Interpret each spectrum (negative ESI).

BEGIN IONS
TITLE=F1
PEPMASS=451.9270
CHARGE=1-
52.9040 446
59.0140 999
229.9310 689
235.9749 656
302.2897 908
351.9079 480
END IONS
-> Likely inorganic or metal-containing ion. It comes off at 94 s. Energy setting: 40.

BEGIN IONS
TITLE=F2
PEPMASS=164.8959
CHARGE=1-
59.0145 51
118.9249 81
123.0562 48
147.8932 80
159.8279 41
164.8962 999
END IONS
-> Likely inorganic or metal-containing ion. It comes off at 104 s. Energy setting: 40.

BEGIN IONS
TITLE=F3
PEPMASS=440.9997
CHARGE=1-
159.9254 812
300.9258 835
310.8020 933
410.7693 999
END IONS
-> Likely inorganic or metal-containing ion. It comes off at 139 s. Energy setting: 40.

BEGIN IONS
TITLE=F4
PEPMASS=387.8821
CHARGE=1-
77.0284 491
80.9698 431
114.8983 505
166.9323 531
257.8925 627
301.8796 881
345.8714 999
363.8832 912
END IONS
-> Likely inorganic or metal-containing ion. It comes off at 147 s. Energy setting: 40.

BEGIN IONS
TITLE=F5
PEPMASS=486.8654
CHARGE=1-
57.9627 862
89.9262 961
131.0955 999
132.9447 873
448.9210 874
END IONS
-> Likely inorganic or metal-containing ion. It comes off at 149 s. Energy setting: 40.

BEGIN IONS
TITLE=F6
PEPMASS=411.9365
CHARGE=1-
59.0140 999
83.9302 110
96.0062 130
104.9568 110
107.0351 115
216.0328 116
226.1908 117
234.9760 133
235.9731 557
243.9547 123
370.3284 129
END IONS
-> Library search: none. No confident formula. It comes off at 345 s. Energy setting: 40.

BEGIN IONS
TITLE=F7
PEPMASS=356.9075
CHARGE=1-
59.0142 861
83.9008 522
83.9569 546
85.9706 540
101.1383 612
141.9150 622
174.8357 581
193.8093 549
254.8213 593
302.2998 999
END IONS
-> Likely inorganic or metal-containing ion. It comes off at 359 s. Energy setting: 40.

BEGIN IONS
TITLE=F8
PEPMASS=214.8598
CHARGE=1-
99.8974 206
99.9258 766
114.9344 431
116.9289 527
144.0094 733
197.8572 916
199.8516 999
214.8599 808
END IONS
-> Likely inorganic or metal-containing ion. The spectrum may be mixed. It comes off at 464 s. Energy setting: 40.

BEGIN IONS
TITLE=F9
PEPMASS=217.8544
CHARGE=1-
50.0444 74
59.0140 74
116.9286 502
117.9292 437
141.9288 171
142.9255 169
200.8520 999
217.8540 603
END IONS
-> Likely inorganic or metal-containing ion. The spectrum may be mixed. It comes off at 467 s. Energy setting: 40.

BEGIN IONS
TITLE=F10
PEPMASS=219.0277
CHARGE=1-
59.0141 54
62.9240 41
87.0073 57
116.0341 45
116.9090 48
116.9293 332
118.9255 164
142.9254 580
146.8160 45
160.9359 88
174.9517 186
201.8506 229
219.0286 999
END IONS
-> Likely inorganic or metal-containing ion. It comes off at 519 s. Energy setting: 40.

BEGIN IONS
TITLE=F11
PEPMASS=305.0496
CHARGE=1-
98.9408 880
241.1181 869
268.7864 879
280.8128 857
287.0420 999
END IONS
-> Ion formula probably C15H13O5S-. Much of the strong signal is not assigned to this ion. It comes off at 543 s. Energy setting: 40.

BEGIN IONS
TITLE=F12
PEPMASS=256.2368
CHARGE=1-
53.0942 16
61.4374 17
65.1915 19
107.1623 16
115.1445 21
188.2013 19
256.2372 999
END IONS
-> Ion formula probably C16H31O2-. What was isolated is the M+1 isotope of that ion. It comes off at 550 s. Energy setting: 40.

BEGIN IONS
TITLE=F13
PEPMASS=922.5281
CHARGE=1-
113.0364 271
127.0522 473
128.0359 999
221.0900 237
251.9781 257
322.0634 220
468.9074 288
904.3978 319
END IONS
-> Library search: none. No confident formula. The spectrum may be mixed. It comes off at 581 s. Energy setting: 40.

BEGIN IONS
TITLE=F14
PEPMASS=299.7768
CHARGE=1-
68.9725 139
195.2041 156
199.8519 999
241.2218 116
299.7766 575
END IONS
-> Likely inorganic or metal-containing ion. It comes off at 621 s. Energy setting: 40.

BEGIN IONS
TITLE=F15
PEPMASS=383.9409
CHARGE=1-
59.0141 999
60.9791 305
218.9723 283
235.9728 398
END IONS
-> Likely inorganic or metal-containing ion. It comes off at 654 s. Energy setting: 40.

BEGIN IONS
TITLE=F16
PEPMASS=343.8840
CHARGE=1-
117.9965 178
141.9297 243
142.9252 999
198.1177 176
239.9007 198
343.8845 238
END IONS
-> Likely inorganic or metal-containing ion. It comes off at 656 s. Energy setting: 40.

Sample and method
Organism or sample type: Mus musculus
Instrument: Thermo Q Exactive HF hybrid Orbitrap
Strain: FVB129 (wild-type control for FMR1)
Genotype: wild type
Material: anterior cingulate cortex
This injection: sample source: Anterior Cingulate Cortex; chromatography: Reversed phase; Thermo Hypersil GOLD aQ (100 x 2.1mm,1.9um)
Project: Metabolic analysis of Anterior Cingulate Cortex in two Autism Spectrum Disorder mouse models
